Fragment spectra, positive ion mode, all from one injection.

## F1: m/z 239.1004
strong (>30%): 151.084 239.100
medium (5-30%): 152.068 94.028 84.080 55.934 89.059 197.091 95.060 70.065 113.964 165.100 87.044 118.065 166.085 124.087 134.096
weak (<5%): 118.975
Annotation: Likely 2,5-Bis(acetylamino)pentanoic acid, CC(=O)NCCCC(NC(C)=O)C(=O)O (C9H16N2O4, [M+Na]+). Retention 1.5 min.
Peaks:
  70.065 C4H8N+ (loss of C5H8NNaO4)
  84.080 C5H10N+ (loss of C4H6NNaO4)
  87.044 C4H7O2+ (loss of C5H9N2NaO2)
  89.059 C4H9O2+ (loss of C5H7N2NaO2)
  94.028 C5H4NO+ (loss of C4H12NNaO3)
  95.060 C5H7N2+ (loss of C4H9NaO4)
  118.065 C8H8N+ (loss of CH8NNaO4)
  151.084 C6H12N2NaO+ (loss of C3H4O3)
  152.068 C6H11NNaO2+ (loss of C3H5NO2)
  165.100 C7H14N2NaO+ (loss of C2H2O3)
  239.100 C9H16N2NaO4+ (precursor)
Candidates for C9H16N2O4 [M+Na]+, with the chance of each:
  2,5-Bis(acetylamino)pentanoic acid, CC(=O)NCCCC(NC(C)=O)C(=O)O (0.90)
  other (0.10)

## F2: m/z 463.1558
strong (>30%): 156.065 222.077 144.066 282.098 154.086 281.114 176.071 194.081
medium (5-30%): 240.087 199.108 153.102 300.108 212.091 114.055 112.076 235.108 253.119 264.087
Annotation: C18H27N2O12+; most likely C18H26N2O12 as [M+H]+. No structure assigned. Retention 1.5 min.
Peaks:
  112.076 C6H10NO+
  114.055 C5H8NO2+
  144.066 C6H10NO3+
  153.102 C8H13N2O+
  154.086 C8H12NO2+
  156.065 C7H10NO3+
  176.071 C10H10NO2+
  194.081 C10H12NO3+
  199.108 C9H15N2O3+
  212.091 C10H14NO4+
  222.077 C11H12NO4+
  235.108 C12H15N2O3+
  264.087 C13H14NO5+ (loss of C5H13NO7)
  300.108 C13H18NO7+ (loss of C5H9NO5)

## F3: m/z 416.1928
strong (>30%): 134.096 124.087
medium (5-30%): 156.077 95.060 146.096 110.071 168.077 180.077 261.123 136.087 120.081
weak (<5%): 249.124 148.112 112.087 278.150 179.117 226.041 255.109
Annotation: C20H26N5O5+; most likely C20H25N5O5 as [M+H]+. No structure assigned. Likely class: Carboxylic acids and derivatives. Retention 1.5 min.
Peaks:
  95.060 C5H7N2+
  110.071 C5H8N3+
  112.087 C5H10N3+
  120.081 C8H10N+
  124.087 C6H10N3+
  134.096 C9H12N+
  136.087 C7H10N3+
  146.096 C10H12N+
  148.112 C10H14N+
  156.077 C6H10N3O2+
  168.077 C7H10N3O2+
  249.124 C13H17N2O3+ (loss of C7H9N3O2)
  261.123 C14H17N2O3+ (loss of C6H9N3O2)

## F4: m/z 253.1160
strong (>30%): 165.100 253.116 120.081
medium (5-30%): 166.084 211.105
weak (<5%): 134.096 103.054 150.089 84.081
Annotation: Likely N,N'-Diacetyl-lysine, CC(=O)NCCCCC(NC(C)=O)C(=O)O (C10H18N2O4, [M+Na]+). Retention 1.5 min.
Peaks:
  120.081 C8H10N+ (loss of C2H8NNaO4)
  165.100 C7H14N2NaO+ (loss of C3H4O3)
  166.084 C7H13NNaO2+ (loss of C3H5NO2)
  211.105 C8H16N2NaO3+ (loss of C2H2O)
  253.116 C10H18N2NaO4+ (precursor)
Candidates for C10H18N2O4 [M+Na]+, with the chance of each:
  N,N'-Diacetyl-lysine, CC(=O)NCCCCC(NC(C)=O)C(=O)O (0.71)
  other (0.29)

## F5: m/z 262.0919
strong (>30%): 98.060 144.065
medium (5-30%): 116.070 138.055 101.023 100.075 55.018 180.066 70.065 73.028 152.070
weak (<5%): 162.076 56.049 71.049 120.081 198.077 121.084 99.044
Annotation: Likely 2-(3-carboxypropanoylamino)hexanedioic acid, O=C(O)CCCC(NC(=O)CCC(=O)O)C(=O)O (C10H15NO7, [M+H]+). Likely class: Carboxylic acids and derivatives. Retention 1.5 min.
Peaks:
  55.018 C3H3O+
  70.065 C4H8N+ (loss of C6H8O7)
  73.028 C3H5O2+ (loss of C7H11NO5)
  98.060 C5H8NO+ (loss of C5H8O6)
  100.075 C5H10NO+ (loss of C5H6O6)
  101.023 C4H5O3+ (loss of C6H11NO4)
  116.070 C5H10NO2+ (loss of C5H6O5)
  138.055 C7H8NO2+ (loss of C3H8O5)
  144.065 C6H10NO3+ (loss of C4H6O4)
  152.070 C8H10NO2+ (loss of C2H6O5)
  162.076 C6H12NO4+ (loss of C4H4O3)
  180.066 C9H10NO3+ (loss of CH6O4)
Candidates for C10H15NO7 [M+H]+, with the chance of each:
  2-(3-carboxypropanoylamino)hexanedioic acid, O=C(O)CCCC(NC(=O)CCC(=O)O)C(=O)O (0.74)
  other (0.26)

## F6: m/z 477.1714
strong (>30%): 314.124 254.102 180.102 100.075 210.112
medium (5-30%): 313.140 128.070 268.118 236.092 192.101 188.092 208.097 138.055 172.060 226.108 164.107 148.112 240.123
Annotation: Tentatively alpha-Neup5Ac-(2->6)-Glcp, CC(=O)NC1C(O)OC(COC2(C(=O)O)CC(O)C(NC(C)=O)C(C(O)C(O)CO)O2)C(O)C1O or a related isomer (C19H32N2O14, [M+H-2H2O]+). A better scan would help confirm this. Retention 1.5 min.
Peaks:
  100.075 C5H10NO+
  128.070 C6H10NO2+
  138.055 C7H8NO2+
  148.112 C10H14N+
  164.107 C10H14NO+
  172.060 C7H10NO4+
  180.102 C10H14NO2+
  188.092 C8H14NO4+
  192.101 C11H14NO2+
  208.097 C11H14NO3+
  210.112 C11H16NO3+
  236.092 C12H14NO4+
  240.123 C12H18NO4+
  254.102 C12H16NO5+
  268.118 C13H18NO5+
  313.140 C14H21N2O6+ (loss of C5H8O6)
  314.124 C14H20NO7+ (loss of C5H9NO5)
Candidates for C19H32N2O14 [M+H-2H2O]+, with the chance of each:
  alpha-Neup5Ac-(2->6)-Glcp, CC(=O)NC1C(O)OC(COC2(C(=O)O)CC(O)C(NC(C)=O)C(C(O)C(O)CO)O2)C(O)C1O (0.33)
  CC(=O)NC1C(OC2CC(O)(C(=O)O)OC(C(O)C(O)CO)C2NC(C)=O)OC(CO)C(O)C1O (0.06)
  CC(=O)NC(C=O)C(OC(=O)C1(O)CC(O)C(NC(C)=O)C(C(O)C(O)CO)O1)C(O)C(O)CO (0.04)
  CC(=O)NC1C(OC2(C(=O)O)CC(O)C(NC(C)=O)C(C(O)C(O)CO)O2)OC(CO)C(O)C1O (0.03)
  Neu5Ac-(alpha-2->3)-GalpNAc, CC(=O)NC1C(O)CC(OC2C(O)C(CO)OC(O)C2NC(C)=O)(C(=O)O)OC1C(O)C(O)CO (0.03)
  other (0.51)

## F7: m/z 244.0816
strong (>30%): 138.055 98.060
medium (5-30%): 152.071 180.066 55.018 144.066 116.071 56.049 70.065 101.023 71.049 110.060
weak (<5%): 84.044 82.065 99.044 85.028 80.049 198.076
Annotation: Tentatively 2-(3-carboxypropanoylamino)hexanedioic acid, O=C(O)CCCC(NC(=O)CCC(=O)O)C(=O)O (C10H15NO7, [M+H-H2O]+). Retention 1.5 min.
Peaks:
  55.018 C3H3O+ (loss of C7H11NO5)
  56.049 C3H6N+ (loss of C7H8O6)
  70.065 C4H8N+ (loss of C6H6O6)
  71.049 C4H7O+ (loss of C6H7NO5)
  98.060 C5H8NO+ (loss of C5H6O5)
  101.023 C4H5O3+ (loss of C6H9NO3)
  110.060 C6H8NO+ (loss of C4H6O5)
  116.071 C5H10NO2+ (loss of C5H4O4)
  138.055 C7H8NO2+ (loss of C3H6O4)
  144.066 C6H10NO3+ (loss of C4H4O3)
  152.071 C8H10NO2+ (loss of C2H4O4)
  180.066 C9H10NO3+ (loss of CH2O2 + H2O)
Candidates, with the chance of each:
  2-(3-carboxypropanoylamino)hexanedioic acid, O=C(O)CCCC(NC(=O)CCC(=O)O)C(=O)O as [M+H-H2O]+ (0.60)
  2-(2,5-dioxopyrrolidin-1-yl)hexanedioic acid, O=C(O)CCCC(C(=O)O)N1C(=O)CCC1=O as [M+H]+ (0.04)
  other (0.36)

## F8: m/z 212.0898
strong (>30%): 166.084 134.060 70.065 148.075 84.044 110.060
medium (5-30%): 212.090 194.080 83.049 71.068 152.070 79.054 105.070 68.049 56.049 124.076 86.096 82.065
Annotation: C8H15NNaO4+; most likely C8H15NO4 as [M+Na]+. No structure assigned. This ion alone may not settle the call. Retention 1.5 min.
Peaks:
  56.049 C3H6N+ (loss of C5H9NaO4)
  68.049 C4H6N+ (loss of C4H9NaO4)
  70.065 C4H8N+ (loss of C4H7NaO4)
  79.054 C6H7+ (loss of C2H8NNaO4)
  82.065 C5H8N+ (loss of C3H7NaO4)
  83.049 C5H7O+ (loss of C3H8NNaO3)
  84.044 C4H6NO+ (loss of C4H9NaO3)
  86.096 C5H12N+ (loss of C3H3NaO4)
  105.070 C8H9+ (loss of H6NNaO4)
  110.060 C6H8NO+ (loss of C2H7NaO3)
  124.076 C7H10NO+ (loss of CH5NaO3)
  134.060 C8H8NO+ (loss of H7NaO3)
  152.070 C8H10NO2+ (loss of H5NaO2)
  166.084 C7H13NNaO2+ (loss of CH2O2)
  212.090 C8H15NNaO4+ (precursor)

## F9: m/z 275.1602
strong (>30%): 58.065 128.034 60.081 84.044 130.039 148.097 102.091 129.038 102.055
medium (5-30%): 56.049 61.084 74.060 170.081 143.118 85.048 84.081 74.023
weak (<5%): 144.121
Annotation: Tentative composition C12H23N2O5+. Retention 1.6 min.
Peaks:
  56.049 C3H6N+
  58.065 C3H8N+
  60.081 C3H10N+
  74.023 C2H4NO2+
  74.060 C3H8NO+
  84.044 C4H6NO+ (loss of C8H17NO4)
  84.081 C5H10N+ (loss of C7H13NO5)
  102.055 C4H8NO2+ (loss of C8H15NO3)
  102.091 C5H12NO+ (loss of C7H11NO4)
  128.034 C5H6NO3+ (loss of C7H17NO2)
  143.118 C7H15N2O+ (loss of C5H8O4)
  148.097 C6H14NO3+ (loss of C6H9NO2)
  170.081 C8H12NO3+ (loss of C4H11NO2)

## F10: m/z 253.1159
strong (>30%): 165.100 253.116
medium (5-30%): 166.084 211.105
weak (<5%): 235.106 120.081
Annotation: Likely N,N'-Diacetyl-lysine, CC(=O)NCCCCC(NC(C)=O)C(=O)O (C10H18N2O4, [M+Na]+). Retention 1.6 min.
Peaks:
  165.100 C7H14N2NaO+ (loss of C3H4O3)
  166.084 C7H13NNaO2+ (loss of C3H5NO2)
  211.105 C8H16N2NaO3+ (loss of C2H2O)
  253.116 C10H18N2NaO4+ (precursor)
Candidates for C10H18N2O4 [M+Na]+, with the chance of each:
  N,N'-Diacetyl-lysine, CC(=O)NCCCCC(NC(C)=O)C(=O)O (0.80)
  other (0.20)

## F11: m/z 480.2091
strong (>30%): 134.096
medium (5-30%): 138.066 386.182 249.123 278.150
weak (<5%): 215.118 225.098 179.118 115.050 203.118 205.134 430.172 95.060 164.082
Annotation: Tentative composition C21H30N5O8+. This ion alone may not settle the call. Retention 1.6 min.
Peaks:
  134.096 C9H12N+
  138.066 C6H8N3O+
  249.123 C13H17N2O3+
  278.150 C14H20N3O3+
  386.182 C19H24N5O4+ (loss of C2H6O4)

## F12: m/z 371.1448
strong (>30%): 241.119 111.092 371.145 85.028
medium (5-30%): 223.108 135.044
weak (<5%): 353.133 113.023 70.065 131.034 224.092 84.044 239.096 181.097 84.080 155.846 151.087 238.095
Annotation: Tentative composition C16H23N2O8+. Retention 1.6 min.
Peaks:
  85.028 C4H5O2+
  111.092 C6H11N2+
  135.044 C8H7O2+
  223.108 C11H15N2O3+ (loss of C5H8O5)
  241.119 C11H17N2O4+ (loss of C5H6O4)
  353.133 C16H21N2O7+ (loss of H2O)
  371.145 C16H23N2O8+ (precursor)

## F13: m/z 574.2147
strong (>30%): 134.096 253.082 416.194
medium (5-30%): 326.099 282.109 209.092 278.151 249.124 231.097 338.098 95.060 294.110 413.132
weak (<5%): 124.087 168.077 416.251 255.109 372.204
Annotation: Small ions: 134.096 C9H12N+, 95.060 C5H7N2+. Tentative formulas, best first: C26H32N5O10+ (score 0.16, explains 93%). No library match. Retention 1.6 min.

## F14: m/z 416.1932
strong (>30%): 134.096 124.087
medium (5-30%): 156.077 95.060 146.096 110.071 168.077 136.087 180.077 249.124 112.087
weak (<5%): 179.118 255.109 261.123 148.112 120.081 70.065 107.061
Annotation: C20H26N5O5+; most likely C20H25N5O5 as [M+H]+. No structure assigned. Retention 1.6 min.
Peaks:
  95.060 C5H7N2+
  110.071 C5H8N3+
  112.087 C5H10N3+
  124.087 C6H10N3+
  134.096 C9H12N+
  136.087 C7H10N3+
  146.096 C10H12N+
  156.077 C6H10N3O2+
  168.077 C7H10N3O2+
  179.118 C10H15N2O+
  180.077 C8H10N3O2+
  249.124 C13H17N2O3+ (loss of C7H9N3O2)
  255.109 C10H15N4O4+ (loss of C10H11NO)
  261.123 C14H17N2O3+ (loss of C6H9N3O2)

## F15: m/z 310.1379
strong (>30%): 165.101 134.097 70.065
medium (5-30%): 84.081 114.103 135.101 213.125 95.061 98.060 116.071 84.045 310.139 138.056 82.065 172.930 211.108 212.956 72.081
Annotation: C12H21N3NaO5+; most likely C12H21N3O5 as [M+Na]+. No structure assigned. A better scan would help confirm this. Retention 1.6 min.
Peaks:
  70.065 C4H8N+
  72.081 C4H10N+
  82.065 C5H8N+
  84.045 C4H6NO+
  84.081 C5H10N+
  95.061 C5H7N2+
  98.060 C5H8NO+
  114.103 C5H12N3+ (loss of C7H9NaO5)
  116.071 C5H10NO2+ (loss of C7H11N2NaO3)
  134.097 C9H12N+ (loss of C3H9N2NaO5)
  138.056 C7H8NO2+ (loss of C5H13N2NaO3)
  211.108 C10H15N2O3+ (loss of C2H6NNaO2)
  310.139 C12H21N3NaO5+ (precursor)
Candidates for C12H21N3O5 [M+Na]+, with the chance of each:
  CC(=O)NCCCCC(NC(=O)CNC(C)=O)C(=O)O (in silico) (0.15)
  other (0.85)

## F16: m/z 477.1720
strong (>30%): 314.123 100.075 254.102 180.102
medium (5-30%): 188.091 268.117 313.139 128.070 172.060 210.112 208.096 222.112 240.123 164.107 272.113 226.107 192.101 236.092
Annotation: C19H29N2O12+; most likely C19H32N2O14 as [M+H-2H2O]+. No structure assigned. A better scan would help confirm this. Retention 1.6 min.
Peaks:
  100.075 C5H10NO+
  128.070 C6H10NO2+
  164.107 C10H14NO+
  172.060 C7H10NO4+
  180.102 C10H14NO2+
  188.091 C8H14NO4+
  192.101 C11H14NO2+
  208.096 C11H14NO3+
  210.112 C11H16NO3+
  222.112 C12H16NO3+
  226.107 C11H16NO4+
  236.092 C12H14NO4+
  240.123 C12H18NO4+
  254.102 C12H16NO5+
  268.117 C13H18NO5+
  272.113 C12H18NO6+
  313.139 C14H21N2O6+ (loss of C5H8O6)
  314.123 C14H20NO7+ (loss of C5H9NO5)
Candidates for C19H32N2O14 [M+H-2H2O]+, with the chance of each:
  alpha-Neup5Ac-(2->6)-Glcp, CC(=O)NC1C(O)OC(COC2(C(=O)O)CC(O)C(NC(C)=O)C(C(O)C(O)CO)O2)C(O)C1O (0.33)
  CC(=O)NC1C(OC2CC(O)(C(=O)O)OC(C(O)C(O)CO)C2NC(C)=O)OC(CO)C(O)C1O (0.06)
  CC(=O)NC(C=O)C(OC(=O)C1(O)CC(O)C(NC(C)=O)C(C(O)C(O)CO)O1)C(O)C(O)CO (0.04)
  CC(=O)NC1C(OC2(C(=O)O)CC(O)C(NC(C)=O)C(C(O)C(O)CO)O2)OC(CO)C(O)C1O (0.03)
  Neu5Ac-(alpha-2->3)-GalpNAc, CC(=O)NC1C(O)CC(OC2C(O)C(CO)OC(O)C2NC(C)=O)(C(=O)O)OC1C(O)C(O)CO (0.03)
  other (0.51)

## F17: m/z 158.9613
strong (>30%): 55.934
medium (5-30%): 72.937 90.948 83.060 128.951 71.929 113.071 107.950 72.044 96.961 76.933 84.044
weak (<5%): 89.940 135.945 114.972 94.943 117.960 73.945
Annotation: Reads as inorganic or metal-containing ion. Retention 1.7 min.

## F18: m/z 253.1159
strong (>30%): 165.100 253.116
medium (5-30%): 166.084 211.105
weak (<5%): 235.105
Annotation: Likely N,N'-Diacetyl-lysine, CC(=O)NCCCCC(NC(C)=O)C(=O)O (C10H18N2O4, [M+Na]+). Retention 1.7 min.
Peaks:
  165.100 C7H14N2NaO+ (loss of C3H4O3)
  166.084 C7H13NNaO2+ (loss of C3H5NO2)
  211.105 C8H16N2NaO3+ (loss of C2H2O)
  253.116 C10H18N2NaO4+ (precursor)
Candidates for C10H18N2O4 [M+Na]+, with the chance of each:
  N,N'-Diacetyl-lysine, CC(=O)NCCCCC(NC(C)=O)C(=O)O (0.80)
  other (0.20)

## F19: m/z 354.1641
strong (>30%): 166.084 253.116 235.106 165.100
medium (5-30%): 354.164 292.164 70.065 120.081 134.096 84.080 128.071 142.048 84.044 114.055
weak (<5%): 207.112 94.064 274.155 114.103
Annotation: C16H24N3O6+; most likely C16H23N3O6 as [M+H]+. No structure assigned. Retention 1.8 min.

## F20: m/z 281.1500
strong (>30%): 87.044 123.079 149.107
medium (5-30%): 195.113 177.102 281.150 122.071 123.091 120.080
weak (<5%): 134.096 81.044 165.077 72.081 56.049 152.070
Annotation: [M+H]+ of C14H20N2O4; probably Val-Tyr, CC(C)C(N)C(=O)NC(Cc1ccc(O)cc1)C(=O)O or a near isomer. A better scan would help confirm this. Retention 1.8 min.
Peaks:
  87.044 C4H7O2+ (loss of C10H14N2O2)
  120.080 C8H10N+ (loss of C6H11NO4)
  123.091 C7H11N2+ (loss of C7H10O4)
  134.096 C9H12N+ (loss of C5H9NO4)
  149.107 C9H13N2+ (loss of C5H8O4)
  177.102 C10H13N2O+ (loss of C4H8O3)
  195.113 C10H15N2O2+ (loss of C4H6O2)
  281.150 C14H21N2O4+ (precursor)
Candidates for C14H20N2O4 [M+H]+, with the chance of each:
  Val-Tyr, CC(C)C(N)C(=O)NC(Cc1ccc(O)cc1)C(=O)O (0.46)
  CCCC(N)C(=O)NC(Cc1ccc(O)cc1)C(=O)O (0.03)
  other (0.51)

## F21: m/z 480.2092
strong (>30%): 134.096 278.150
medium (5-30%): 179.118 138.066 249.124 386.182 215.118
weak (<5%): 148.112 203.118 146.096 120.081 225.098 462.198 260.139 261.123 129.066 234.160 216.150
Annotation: Small ions: 138.066 C6H8N3O+, 134.096 C9H12N+. Tentative formulas, best first: C21H30N5O8+ (score 0.41, explains 100%). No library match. Retention 1.8 min.

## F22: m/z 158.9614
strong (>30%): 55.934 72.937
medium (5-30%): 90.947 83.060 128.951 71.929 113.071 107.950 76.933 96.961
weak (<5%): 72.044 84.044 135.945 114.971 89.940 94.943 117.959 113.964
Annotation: Reads as inorganic or metal-containing ion. Retention 1.8 min.

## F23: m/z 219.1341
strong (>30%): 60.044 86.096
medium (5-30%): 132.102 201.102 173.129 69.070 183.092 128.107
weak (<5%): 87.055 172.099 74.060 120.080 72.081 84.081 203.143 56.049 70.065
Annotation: C9H19N2O4+; most likely C9H18N2O4 as [M+H]+. No structure assigned. Retention 1.9 min.
Peaks:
  60.044 C2H6NO+ (loss of C7H13NO3)
  69.070 C5H9+ (loss of C4H10N2O4)
  86.096 C5H12N+ (loss of C4H7NO4)
  87.055 C3H7N2O+ (loss of C6H12O3)
  128.107 C7H14NO+ (loss of C2H5NO3)
  132.102 C6H14NO2+ (loss of C3H5NO2)
  173.129 C8H17N2O2+ (loss of CH2O2)
Candidates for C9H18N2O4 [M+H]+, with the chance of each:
  Serylleucine, CC(C)CC(NC(=O)C(N)CO)C(=O)O (0.30)
  Ser-Ile, CCC(C)C(NC(=O)C(N)CO)C(=O)O (0.13)
  other (0.57)

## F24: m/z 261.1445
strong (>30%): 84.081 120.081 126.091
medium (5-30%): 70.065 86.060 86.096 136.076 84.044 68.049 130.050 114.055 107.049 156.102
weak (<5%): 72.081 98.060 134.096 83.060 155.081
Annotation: C11H21N2O5+; most likely C11H20N2O5 as [M+H]+. No structure assigned. Retention 1.9 min.
Peaks:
  68.049 C4H6N+ (loss of C7H15NO5)
  70.065 C4H8N+ (loss of C7H13NO5)
  72.081 C4H10N+ (loss of C7H11NO5)
  84.044 C4H6NO+ (loss of C7H15NO4)
  84.081 C5H10N+ (loss of C6H11NO5)
  86.060 C4H8NO+ (loss of C7H13NO4)
  86.096 C5H12N+ (loss of C6H9NO5)
  98.060 C5H8NO+ (loss of C6H13NO4)
  107.049 C7H7O+ (loss of C4H14N2O4)
  114.055 C5H8NO2+ (loss of C6H13NO3)
  120.081 C8H10N+ (loss of C3H11NO5)
  126.091 C7H12NO+ (loss of C4H9NO4)
  130.050 C5H8NO3+ (loss of C6H13NO2)
  136.076 C8H10NO+ (loss of C3H11NO4)
  156.102 C8H14NO2+ (loss of C3H7NO3)

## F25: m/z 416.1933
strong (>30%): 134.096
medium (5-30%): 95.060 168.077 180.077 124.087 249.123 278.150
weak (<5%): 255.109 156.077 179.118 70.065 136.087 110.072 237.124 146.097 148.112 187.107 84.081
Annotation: C20H26N5O5+; most likely C20H25N5O5 as [M+H]+. No structure assigned. Retention 1.9 min.
Peaks:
  95.060 C5H7N2+
  124.087 C6H10N3+
  134.096 C9H12N+
  168.077 C7H10N3O2+
  180.077 C8H10N3O2+
  249.123 C13H17N2O3+ (loss of C7H9N3O2)
  255.109 C10H15N4O4+ (loss of C10H11NO)
  278.150 C14H20N3O3+ (loss of C6H6N2O2)

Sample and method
Organism or sample type: Amycolatopsis japonicum
Acquired on: Orbitrap ID-X
Study design: Spatial metabolomics of Amycolatopsis japonicum on agar plates interacting with different soil bacterial strains. The design compares a strain with a deletion of the EDDS biosynthesis gene with a strain of Sp44 as interaction partners, sampled at several positions on the plate.
Preparation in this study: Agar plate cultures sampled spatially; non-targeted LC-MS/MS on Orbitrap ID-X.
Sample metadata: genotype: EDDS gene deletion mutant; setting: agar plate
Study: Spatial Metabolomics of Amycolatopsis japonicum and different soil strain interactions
